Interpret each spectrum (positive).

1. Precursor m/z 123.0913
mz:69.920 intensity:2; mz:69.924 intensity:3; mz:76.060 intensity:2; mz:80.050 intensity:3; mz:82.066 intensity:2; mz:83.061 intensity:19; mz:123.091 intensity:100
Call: Candidate ion formulas, none certain: C7H11N2+ (score 0.48, explains 62%). Small ions: 83.061 C4H7N2+, 82.066 C5H8N+, 80.050 C5H6N+. The spectrum may be mixed. Retention time: 757 s. Collision energy 30.

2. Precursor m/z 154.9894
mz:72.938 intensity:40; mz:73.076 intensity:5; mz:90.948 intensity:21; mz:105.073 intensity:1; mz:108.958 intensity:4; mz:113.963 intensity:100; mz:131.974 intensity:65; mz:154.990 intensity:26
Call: Likely inorganic or metal-containing ion. Retention time: 757 s. Collision energy 30.

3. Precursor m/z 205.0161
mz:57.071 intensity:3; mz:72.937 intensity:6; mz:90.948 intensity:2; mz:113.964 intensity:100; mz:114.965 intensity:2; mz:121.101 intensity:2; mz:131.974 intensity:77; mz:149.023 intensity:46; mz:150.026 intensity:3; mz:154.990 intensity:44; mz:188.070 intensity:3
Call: Likely inorganic or metal-containing ion. Retention time: 758 s. Collision energy 30.

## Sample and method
Organism or sample type: Homo sapiens
Run details: material: colorectal cancer cells; strain: RKO; method: positive mode, HSS T3 reversed phase; time: 72 h pyruvate deprivation; genotype: SIRT3 knockdown (shSIRT3); treatment: nicotinamide 10 mM for 6 h, then pyruvate deprivation
Title: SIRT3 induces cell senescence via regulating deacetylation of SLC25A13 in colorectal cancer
